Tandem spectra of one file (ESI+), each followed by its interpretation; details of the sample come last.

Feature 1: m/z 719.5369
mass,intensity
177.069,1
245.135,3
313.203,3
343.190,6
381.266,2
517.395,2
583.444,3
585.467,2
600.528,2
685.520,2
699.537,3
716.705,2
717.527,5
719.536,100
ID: No formula scored well. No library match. Eluted at 6.6 min.

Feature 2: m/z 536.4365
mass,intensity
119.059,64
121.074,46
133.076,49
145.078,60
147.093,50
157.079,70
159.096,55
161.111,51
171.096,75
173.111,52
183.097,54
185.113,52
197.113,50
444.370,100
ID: Low-mass fragments fit 133.076 C8H9N2+. No formula scored well. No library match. Eluted at 6.3 min.

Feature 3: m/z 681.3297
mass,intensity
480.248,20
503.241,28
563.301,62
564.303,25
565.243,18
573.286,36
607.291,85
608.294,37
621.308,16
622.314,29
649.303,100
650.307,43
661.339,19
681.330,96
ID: Mass differences fit CH4O to 649.303, C2H4O2 to 621.308. No formula scored well. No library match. Eluted at 6.3 min.

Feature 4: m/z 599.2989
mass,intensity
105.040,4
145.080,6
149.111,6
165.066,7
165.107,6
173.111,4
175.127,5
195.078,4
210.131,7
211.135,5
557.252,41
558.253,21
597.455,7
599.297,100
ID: Mass differences fit C3H6 to 557.252. No formula scored well. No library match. Eluted at 6.5 min.

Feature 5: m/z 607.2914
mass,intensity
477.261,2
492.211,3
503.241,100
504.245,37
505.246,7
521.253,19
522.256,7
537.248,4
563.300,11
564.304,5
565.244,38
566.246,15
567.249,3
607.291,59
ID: Mass differences fit C3H6 to 565.244, CO2 to 563.300. No formula scored well. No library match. Eluted at 6.4 min.

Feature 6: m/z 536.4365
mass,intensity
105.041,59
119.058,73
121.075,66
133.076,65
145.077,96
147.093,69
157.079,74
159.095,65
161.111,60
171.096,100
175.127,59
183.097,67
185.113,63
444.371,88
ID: Low-mass fragments fit 133.076 C8H9N2+. No formula scored well. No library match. Eluted at 7.2 min.

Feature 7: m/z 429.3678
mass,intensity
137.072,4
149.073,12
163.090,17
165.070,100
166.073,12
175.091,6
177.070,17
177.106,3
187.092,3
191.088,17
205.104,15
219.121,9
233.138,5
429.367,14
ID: Ranked ion formulas (unconfirmed): C24H49N2O4+ 0.29. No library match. Eluted at 6.7 min.

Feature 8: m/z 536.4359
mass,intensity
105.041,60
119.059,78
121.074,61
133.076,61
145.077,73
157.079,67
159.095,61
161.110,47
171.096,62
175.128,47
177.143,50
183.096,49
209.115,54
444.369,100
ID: Low-mass fragments fit 133.076 C8H9N2+. No formula scored well. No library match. Eluted at 7.2 min.

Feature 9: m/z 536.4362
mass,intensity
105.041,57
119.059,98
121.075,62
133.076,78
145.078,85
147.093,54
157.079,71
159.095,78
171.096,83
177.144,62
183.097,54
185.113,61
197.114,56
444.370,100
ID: Low-mass fragments fit 133.076 C8H9N2+. No formula scored well. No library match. Eluted at 6.6 min.

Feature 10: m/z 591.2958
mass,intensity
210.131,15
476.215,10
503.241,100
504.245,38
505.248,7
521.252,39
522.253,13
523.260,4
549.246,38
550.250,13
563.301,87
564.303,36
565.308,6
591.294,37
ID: Mass differences fit CO to 563.301, C3H6 to 549.246. No formula scored well. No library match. Eluted at 6.3 min.

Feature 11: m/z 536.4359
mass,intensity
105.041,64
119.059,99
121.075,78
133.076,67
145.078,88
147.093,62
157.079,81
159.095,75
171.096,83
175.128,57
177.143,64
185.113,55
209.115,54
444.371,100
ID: Low-mass fragments fit 133.076 C8H9N2+. No formula scored well. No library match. Eluted at 6.6 min.

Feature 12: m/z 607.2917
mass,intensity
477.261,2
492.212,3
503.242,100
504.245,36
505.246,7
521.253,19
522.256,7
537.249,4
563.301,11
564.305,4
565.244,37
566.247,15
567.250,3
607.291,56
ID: Mass differences fit C3H6 to 565.244, CO2 to 563.301. No formula scored well. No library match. Eluted at 6.4 min.

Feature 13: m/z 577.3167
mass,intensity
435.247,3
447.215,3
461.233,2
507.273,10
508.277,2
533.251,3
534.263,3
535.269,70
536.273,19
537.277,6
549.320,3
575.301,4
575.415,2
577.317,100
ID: Mass differences fit C3H6 to 535.269. Ranked ion formulas (unconfirmed): C35H45O7+ 0.49. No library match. Eluted at 7.6 min.

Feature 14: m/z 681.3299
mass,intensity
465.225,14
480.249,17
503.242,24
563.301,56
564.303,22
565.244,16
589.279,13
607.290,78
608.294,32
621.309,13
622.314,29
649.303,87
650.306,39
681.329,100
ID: Mass differences fit CH4O to 649.303, C2H4O2 to 621.309. No formula scored well. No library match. Eluted at 6.3 min.

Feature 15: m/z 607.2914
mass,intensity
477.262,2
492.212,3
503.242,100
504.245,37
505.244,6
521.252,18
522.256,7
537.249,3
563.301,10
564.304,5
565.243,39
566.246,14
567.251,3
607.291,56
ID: Mass differences fit C3H6 to 565.243, CO2 to 563.301. No formula scored well. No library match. Eluted at 6.3 min.

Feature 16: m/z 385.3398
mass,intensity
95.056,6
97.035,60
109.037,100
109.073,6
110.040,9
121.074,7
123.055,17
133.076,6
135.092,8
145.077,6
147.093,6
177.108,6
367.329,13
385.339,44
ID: Mass differences fit H2O to 367.329. Low-mass fragments fit 135.092 C8H11N2+, 133.076 C8H9N2+. No formula scored well. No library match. Eluted at 7.1 min.

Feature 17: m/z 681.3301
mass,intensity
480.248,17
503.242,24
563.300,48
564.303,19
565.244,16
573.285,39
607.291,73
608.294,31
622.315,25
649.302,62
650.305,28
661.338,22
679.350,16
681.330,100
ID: Mass differences fit CH4O to 649.302. No formula scored well. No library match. Eluted at 6.3 min.

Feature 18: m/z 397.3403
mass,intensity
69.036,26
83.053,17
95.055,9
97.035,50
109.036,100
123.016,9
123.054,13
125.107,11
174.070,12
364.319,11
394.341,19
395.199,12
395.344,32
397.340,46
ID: Low-mass fragments fit 125.107 C7H13N2+. No formula scored well. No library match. Eluted at 7.1 min.

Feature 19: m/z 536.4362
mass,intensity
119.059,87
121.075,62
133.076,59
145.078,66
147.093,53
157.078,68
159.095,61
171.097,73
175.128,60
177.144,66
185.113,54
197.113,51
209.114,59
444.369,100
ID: Low-mass fragments fit 133.076 C8H9N2+. No formula scored well. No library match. Eluted at 7.1 min.

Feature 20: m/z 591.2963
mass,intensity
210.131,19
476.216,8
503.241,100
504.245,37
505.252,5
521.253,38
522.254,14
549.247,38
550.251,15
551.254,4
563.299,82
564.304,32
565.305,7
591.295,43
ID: Mass differences fit CO to 563.299, C3H6 to 549.247. No formula scored well. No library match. Eluted at 6.3 min.

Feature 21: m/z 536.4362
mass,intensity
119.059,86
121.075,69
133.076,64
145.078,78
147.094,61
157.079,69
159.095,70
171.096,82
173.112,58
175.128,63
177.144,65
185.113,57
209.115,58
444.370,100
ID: Low-mass fragments fit 133.076 C8H9N2+. No formula scored well. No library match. Eluted at 6.5 min.

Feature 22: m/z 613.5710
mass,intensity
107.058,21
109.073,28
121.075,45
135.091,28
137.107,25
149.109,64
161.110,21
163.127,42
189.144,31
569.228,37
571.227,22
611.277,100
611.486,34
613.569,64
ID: Low-mass fragments fit 137.107 C8H13N2+, 121.075 C7H9N2+. No formula scored well. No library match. Eluted at 7.3 min.

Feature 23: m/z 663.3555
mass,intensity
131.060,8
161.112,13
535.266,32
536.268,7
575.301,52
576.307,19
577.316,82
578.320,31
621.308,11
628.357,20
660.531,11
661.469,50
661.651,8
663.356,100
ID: Mass differences fit C3H6 to 621.308. Low-mass fragments fit 131.060 C8H7N2+. No formula scored well. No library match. Eluted at 6.6 min.

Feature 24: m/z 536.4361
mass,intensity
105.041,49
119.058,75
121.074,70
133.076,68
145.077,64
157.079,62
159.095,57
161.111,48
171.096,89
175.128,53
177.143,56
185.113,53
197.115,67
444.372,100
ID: Low-mass fragments fit 133.076 C8H9N2+. No formula scored well. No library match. Eluted at 6.3 min.

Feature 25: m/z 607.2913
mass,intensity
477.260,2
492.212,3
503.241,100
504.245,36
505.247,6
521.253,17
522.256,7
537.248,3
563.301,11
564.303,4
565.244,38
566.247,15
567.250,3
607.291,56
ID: Mass differences fit C3H6 to 565.244, CO2 to 563.301. No formula scored well. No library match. Eluted at 6.4 min.

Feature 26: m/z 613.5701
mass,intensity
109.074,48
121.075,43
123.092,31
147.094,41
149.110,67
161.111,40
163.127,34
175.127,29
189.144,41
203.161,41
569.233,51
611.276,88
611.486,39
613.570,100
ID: Low-mass fragments fit 123.092 C7H11N2+. No formula scored well. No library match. Eluted at 7.3 min.

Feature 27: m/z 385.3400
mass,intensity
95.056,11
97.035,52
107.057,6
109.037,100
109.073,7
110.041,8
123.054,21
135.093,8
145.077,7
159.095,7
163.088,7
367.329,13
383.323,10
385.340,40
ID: Mass differences fit H2O to 367.329. No formula scored well. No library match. Eluted at 7.1 min.

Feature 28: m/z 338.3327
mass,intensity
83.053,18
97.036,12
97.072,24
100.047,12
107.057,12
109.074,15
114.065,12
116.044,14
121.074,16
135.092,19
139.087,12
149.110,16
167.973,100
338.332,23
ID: Low-mass fragments fit 135.092 C8H11N2+. No formula scored well. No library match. Eluted at 6.6 min.

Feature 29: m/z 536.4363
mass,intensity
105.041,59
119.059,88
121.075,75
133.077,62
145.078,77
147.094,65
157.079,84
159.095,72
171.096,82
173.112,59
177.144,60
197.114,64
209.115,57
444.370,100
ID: Low-mass fragments fit 133.077 C8H9N2+. No formula scored well. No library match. Eluted at 6.5 min.

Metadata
Species: Moorena bouillonii
Mass spectrometer: impact HD
Study design: Crude extracts of field-collected -cultured Moorena bouillonii and related Lyngbya cyanobacteria from many tropical sites were profiled by LC-MS/MS for molecular networking. Samples include QC and analysis blanks; sites include shrimp-associated and non-associated collections.
Latitude and longitude as deposited: 15.16 N, 145.76 E
Shrimp association: shrimp
Material: cyanobacterial biomass
Setting: Saipan
Extract: dichloromethane-methanol (2:1)
Data set: Moorena bouillonii extracts
Tags: Cyanobacterium, Moorena bouillonii
